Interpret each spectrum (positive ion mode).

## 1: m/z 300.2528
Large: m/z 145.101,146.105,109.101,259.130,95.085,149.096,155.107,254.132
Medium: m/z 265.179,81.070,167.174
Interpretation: By mass alone: 155.107 C9H15O2+, 109.101 C8H13+, 95.085 C7H11+, 81.070 C6H9+. No formula scored well. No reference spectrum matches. Elutes at 558 s.

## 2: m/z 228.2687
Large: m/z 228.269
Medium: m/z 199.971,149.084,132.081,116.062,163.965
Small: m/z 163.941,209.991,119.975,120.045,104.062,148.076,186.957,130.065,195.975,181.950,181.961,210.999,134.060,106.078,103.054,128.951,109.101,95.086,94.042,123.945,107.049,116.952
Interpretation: No formula scored well. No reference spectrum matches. Elutes at 572 s.

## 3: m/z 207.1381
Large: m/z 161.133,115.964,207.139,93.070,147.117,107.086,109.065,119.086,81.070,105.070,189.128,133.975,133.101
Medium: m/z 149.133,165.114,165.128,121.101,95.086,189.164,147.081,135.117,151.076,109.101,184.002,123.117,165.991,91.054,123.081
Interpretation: By mass alone: 165.128 C11H17O+, 161.133 C12H17+, 151.076 C9H11O2+, 149.133 C11H17+, 147.117 C11H15+, 135.117 C10H15+, 133.101 C10H13+, 123.117 C9H15+, 123.081 C8H11O+, 121.101 C9H13+, 119.086 C9H11+, 109.101 C8H13+, 109.065 C7H9O+, 107.086 C8H11+, 105.070 C8H9+, 95.086 C7H11+, 93.070 C7H9+, 91.054 C7H7+, 81.070 C6H9+. No formula scored well. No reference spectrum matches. Elutes at 602 s.

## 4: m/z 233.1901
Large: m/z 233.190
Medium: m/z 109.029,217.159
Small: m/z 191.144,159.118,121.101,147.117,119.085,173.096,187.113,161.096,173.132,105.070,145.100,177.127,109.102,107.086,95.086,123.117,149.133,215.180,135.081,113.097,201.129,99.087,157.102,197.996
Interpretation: By mass alone: 173.132 C13H17+, 159.118 C12H15+, 147.117 C11H15+, 121.101 C9H13+, 119.085 C9H11+, 105.070 C8H9+. No formula scored well. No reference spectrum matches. Elutes at 630 s.

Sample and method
Organism: Pseudo-nitzschia multiseries
Acquired on: Q-Exactive
Sample: extract: filtered (DOM); material: culture dissolved organic matter
Dataset: Pseudonitzschia Metabolomes
Accession: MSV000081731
